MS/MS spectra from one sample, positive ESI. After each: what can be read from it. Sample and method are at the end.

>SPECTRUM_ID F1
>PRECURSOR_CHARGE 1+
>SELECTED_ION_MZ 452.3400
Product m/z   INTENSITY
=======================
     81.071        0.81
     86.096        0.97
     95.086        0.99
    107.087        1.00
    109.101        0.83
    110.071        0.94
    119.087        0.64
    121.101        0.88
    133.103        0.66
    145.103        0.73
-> Tentative composition C26H46NO5+. This scan alone may not settle the call. Retention 215 s.

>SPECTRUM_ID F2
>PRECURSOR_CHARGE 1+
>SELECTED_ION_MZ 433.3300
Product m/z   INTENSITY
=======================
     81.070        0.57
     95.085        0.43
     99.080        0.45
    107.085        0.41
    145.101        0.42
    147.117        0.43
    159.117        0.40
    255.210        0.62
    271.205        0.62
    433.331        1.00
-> Fragments with one fitting formula: 159.117 C12H15+, 147.117 C11H15+, 145.101 C11H13+, 107.085 C8H11+, 95.085 C7H11+, 81.070 C6H9+. Retention 215 s.

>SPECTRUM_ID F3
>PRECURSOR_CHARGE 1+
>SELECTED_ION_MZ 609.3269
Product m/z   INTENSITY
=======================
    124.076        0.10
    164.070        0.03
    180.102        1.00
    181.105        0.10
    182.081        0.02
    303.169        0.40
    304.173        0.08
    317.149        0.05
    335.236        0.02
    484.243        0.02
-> Tentative composition C33H45N4O7+. Class: Tetrapyrroles and derivatives. Retention 215 s.
Assigned peaks: m/z 124.076 C7H10NO+ | m/z 180.102 C10H14NO2+ | m/z 303.169 C17H23N2O3+ | m/z 317.149 C17H21N2O4+

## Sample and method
Species: Mus musculus
Instrument: Q Exactive
Preparation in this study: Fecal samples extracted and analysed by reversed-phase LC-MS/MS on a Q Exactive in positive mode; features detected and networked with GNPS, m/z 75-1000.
Treatment: air (control)
Material: feces
Method: RPLC positive mode Q Exactive
Health: healthy
Time: age 12.5 weeks
Medium: high-fat diet
Genotype: Ldlr knockout
Data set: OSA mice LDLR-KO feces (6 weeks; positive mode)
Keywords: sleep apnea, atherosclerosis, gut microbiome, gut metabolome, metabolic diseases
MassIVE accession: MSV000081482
